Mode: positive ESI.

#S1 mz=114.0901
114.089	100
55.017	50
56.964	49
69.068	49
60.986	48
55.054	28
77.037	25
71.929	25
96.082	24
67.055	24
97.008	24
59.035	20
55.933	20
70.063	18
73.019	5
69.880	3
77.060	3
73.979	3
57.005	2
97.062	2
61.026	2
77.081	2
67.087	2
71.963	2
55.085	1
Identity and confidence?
C6H12NO+; most likely C6H11NO as [M+H]+. No structure assigned. RT = 7.4 min

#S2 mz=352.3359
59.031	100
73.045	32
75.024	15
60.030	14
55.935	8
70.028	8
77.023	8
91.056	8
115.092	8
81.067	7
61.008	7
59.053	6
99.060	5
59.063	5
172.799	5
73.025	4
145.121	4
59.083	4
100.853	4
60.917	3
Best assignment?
Small ions: 77.023 C2H5O3+, 70.028 C3H4NO+. No confident formula. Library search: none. RT = 7.5 min

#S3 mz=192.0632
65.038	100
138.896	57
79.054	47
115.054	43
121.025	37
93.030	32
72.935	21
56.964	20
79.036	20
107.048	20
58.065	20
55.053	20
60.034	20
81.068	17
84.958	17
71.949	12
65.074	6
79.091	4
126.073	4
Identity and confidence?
Tentative composition C10H10NO3+. This scan alone may not settle the call. Much of the strong signal is not assigned to this ion. RT = 7.4 min

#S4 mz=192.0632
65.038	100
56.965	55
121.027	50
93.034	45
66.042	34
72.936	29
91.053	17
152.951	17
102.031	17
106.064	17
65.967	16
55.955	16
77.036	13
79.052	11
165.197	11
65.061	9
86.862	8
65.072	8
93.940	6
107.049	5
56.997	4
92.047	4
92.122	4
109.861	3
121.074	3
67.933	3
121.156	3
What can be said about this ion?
C10H10NO3+; most likely C10H9NO3 as [M+H]+. No structure assigned. This scan alone may not settle the call. Estimated probability 0.74. RT = 7.5 min.
Peaks:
  56.997 C2HO2+
  65.038 C5H5+
  91.053 C7H7+
  93.034 C6H5O+ loss of C4H5NO2
  106.064 C7H8N+ loss of C3H2O3
  107.049 C7H7O+ loss of C3H3NO2
  121.027 C7H5O2+ loss of C3H5NO

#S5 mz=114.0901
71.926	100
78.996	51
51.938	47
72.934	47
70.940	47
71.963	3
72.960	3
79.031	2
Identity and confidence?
Tentative composition C6H12NO+. This scan alone may not settle the call. Much of the strong signal is not assigned to this ion. RT = 7.5 min

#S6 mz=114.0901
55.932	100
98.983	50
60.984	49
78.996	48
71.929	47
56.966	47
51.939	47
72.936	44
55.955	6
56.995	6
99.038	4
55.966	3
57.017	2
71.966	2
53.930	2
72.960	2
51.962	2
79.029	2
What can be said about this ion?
Tentative composition C6H12NO+. This scan alone may not settle the call. Much of the strong signal is not assigned to this ion. RT = 7.4 min

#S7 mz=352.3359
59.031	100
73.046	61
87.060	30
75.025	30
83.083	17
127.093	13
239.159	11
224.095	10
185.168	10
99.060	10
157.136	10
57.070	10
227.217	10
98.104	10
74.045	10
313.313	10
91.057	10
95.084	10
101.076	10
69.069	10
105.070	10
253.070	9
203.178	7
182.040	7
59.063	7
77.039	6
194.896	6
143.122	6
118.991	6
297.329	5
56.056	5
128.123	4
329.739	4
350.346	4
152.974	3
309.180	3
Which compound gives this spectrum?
Small ions: 105.070 C8H9+, 77.039 C6H5+, 69.069 C5H9+, 57.070 C4H9+. No confident formula. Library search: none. RT = 7.6 min

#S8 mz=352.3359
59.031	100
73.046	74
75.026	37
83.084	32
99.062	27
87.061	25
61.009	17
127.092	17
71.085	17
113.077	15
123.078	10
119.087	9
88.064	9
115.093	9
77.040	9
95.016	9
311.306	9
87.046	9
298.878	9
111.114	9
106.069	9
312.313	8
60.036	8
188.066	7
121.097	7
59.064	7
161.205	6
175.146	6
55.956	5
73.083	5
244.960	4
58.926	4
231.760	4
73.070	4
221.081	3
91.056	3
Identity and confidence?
Small ions: 83.084 C6H11+, 71.085 C5H11+. No confident formula. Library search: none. RT = 7.3 min

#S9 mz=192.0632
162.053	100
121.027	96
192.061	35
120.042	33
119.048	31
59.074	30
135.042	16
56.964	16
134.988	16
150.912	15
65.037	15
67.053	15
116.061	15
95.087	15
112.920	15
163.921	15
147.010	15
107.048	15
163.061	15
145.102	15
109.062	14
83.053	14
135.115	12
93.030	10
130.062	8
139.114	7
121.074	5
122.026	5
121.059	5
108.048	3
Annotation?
C10H10NO3+; most likely C10H9NO3 as [M+H]+. No structure assigned. This scan alone may not settle the call. Estimated probability 0.75. RT = 7.3 min.
Peaks:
  67.053 C5H7+
  107.048 C7H7O+ loss of C3H3NO2
  116.061 C9H8+•
  119.048 C8H7O+ loss of C2H3NO2
  121.027 C7H5O2+ loss of C3H5NO
  135.042 C8H7O2+ loss of C2H3NO
  162.053 C9H8NO2+ loss of CH2O
  163.061 C9H9NO2+•

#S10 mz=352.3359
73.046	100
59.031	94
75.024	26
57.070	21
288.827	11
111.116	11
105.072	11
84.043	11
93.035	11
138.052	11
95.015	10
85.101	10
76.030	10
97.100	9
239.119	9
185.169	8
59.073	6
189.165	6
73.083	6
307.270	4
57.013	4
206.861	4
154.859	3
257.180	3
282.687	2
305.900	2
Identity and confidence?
Small ions: 111.116 C8H15+, 97.100 C7H13+, 85.101 C6H13+, 84.043 C4H6NO+, 57.070 C4H9+. No confident formula. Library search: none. RT = 7.4 min

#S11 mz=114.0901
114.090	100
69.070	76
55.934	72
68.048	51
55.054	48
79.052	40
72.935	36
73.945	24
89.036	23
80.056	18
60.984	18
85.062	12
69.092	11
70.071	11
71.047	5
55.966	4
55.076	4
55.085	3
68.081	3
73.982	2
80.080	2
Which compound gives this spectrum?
Composition C6H12NO+; not identified further. RT = 7.5 min

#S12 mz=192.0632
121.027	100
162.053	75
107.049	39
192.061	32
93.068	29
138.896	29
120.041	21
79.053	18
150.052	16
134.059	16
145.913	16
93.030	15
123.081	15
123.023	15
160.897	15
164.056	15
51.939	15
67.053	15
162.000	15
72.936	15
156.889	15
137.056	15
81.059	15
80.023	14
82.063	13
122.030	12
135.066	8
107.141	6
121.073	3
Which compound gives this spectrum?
Tentative composition C10H10NO3+. This scan alone may not settle the call. RT = 7.4 min

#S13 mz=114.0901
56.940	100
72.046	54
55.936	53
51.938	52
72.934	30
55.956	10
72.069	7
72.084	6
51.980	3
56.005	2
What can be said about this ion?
Composition C6H12NO+; not identified further. This scan alone may not settle the call. Much of the strong signal is not assigned to this ion. RT = 7.3 min

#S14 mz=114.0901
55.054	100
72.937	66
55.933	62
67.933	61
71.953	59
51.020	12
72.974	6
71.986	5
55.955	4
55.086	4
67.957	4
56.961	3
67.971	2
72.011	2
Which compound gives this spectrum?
Composition C6H12NO+; not identified further. This scan alone may not settle the call. Much of the strong signal is not assigned to this ion. RT = 7.6 min

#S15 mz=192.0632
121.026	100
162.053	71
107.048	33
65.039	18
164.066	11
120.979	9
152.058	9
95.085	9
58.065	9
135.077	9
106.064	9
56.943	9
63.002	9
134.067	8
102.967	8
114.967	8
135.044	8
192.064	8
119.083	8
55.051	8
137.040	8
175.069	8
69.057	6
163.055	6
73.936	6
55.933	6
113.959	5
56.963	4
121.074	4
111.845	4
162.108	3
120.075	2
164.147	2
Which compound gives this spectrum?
C10H10NO3+; most likely C10H9NO3 as [M+H]+. No structure assigned. This scan alone may not settle the call. Estimated probability 0.70. RT = 7.5 min.
Peaks:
  65.039 C5H5+
  106.064 C7H8N+ loss of C3H2O3
  107.048 C7H7O+ loss of C3H3NO2
  135.044 C8H7O2+ loss of C2H3NO
  162.053 C9H8NO2+ loss of CH2O
  192.064 C10H10NO3+ (precursor)

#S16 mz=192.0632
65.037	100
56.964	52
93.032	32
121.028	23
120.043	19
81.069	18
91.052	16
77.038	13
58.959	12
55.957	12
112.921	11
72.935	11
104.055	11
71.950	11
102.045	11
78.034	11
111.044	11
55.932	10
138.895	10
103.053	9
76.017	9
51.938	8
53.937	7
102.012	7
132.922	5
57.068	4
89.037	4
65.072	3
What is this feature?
Tentative composition C10H10NO3+. This scan alone may not settle the call. RT = 7.3 min

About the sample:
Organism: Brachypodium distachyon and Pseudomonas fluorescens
Instrument: 6520 Quadrupole Time-of-Flight LC/MS
Sample metadata: strain: Bd21 and SBW25; material: plant growth solution
Study: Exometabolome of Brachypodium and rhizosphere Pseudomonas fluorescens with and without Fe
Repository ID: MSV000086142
